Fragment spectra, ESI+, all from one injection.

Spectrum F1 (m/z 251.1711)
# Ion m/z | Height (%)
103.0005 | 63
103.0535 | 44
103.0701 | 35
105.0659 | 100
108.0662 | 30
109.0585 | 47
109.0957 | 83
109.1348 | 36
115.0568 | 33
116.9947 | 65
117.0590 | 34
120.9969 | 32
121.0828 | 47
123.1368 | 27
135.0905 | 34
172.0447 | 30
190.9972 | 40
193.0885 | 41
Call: Small ions: 105.0659 C3H9N2O2+. Retention time: 10.2 min.

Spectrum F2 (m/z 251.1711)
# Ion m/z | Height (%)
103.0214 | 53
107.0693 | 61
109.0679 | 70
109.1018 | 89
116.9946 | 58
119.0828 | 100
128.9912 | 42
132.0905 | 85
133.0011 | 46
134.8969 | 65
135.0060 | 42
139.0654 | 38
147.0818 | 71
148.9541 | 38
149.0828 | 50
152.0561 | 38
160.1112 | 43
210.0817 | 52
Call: No confident match or formula. Retention time: 10.6 min.

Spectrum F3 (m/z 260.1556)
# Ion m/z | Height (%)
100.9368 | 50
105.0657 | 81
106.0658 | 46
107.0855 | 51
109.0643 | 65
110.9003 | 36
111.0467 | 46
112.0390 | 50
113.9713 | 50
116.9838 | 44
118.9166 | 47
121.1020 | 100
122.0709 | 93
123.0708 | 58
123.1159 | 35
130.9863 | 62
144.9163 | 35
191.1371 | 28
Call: Unassigned. Retention time: 10.1 min.

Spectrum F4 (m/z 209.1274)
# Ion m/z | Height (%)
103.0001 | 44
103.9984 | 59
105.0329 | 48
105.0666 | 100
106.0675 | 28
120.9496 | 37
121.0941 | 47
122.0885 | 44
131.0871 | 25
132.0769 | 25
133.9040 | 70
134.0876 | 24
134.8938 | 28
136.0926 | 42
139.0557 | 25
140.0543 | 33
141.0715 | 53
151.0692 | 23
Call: Possibly a dimer of the ion at 105.0666. Retention time: 11.4 min.

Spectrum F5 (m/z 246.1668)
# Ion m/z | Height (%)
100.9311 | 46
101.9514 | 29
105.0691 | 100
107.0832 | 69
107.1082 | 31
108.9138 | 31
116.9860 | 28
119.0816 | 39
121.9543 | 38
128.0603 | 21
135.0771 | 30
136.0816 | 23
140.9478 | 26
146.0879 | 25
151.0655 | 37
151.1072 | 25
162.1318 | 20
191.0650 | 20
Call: No annotation. Retention time: 10.3 min.

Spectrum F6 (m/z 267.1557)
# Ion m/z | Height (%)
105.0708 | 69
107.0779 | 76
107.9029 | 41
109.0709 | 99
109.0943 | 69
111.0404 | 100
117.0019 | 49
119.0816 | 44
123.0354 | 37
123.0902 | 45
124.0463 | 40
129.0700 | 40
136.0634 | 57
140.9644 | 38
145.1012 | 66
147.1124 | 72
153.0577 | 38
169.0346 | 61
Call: Small ions: 119.0816 C4H11N2O2+. Retention time: 11.3 min.

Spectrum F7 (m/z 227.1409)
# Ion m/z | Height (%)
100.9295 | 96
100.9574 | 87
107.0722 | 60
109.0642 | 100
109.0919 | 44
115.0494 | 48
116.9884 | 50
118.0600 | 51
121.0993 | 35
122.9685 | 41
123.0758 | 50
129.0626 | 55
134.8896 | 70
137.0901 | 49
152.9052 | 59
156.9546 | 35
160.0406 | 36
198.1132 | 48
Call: Not annotated. Retention time: 10.7 min.

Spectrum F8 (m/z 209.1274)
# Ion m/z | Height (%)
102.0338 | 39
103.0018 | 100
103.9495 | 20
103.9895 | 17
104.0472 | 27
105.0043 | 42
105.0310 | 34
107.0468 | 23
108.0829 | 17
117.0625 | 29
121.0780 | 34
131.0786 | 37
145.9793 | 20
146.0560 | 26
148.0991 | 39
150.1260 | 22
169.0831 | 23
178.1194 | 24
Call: No annotation. Retention time: 11.1 min.

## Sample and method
Listed for the study as a whole: rat, mouse
Acquired on: 6530 QTOF/MS
Preparation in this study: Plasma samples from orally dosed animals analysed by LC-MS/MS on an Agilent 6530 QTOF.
Material: plasma
Time: 4 h
Project: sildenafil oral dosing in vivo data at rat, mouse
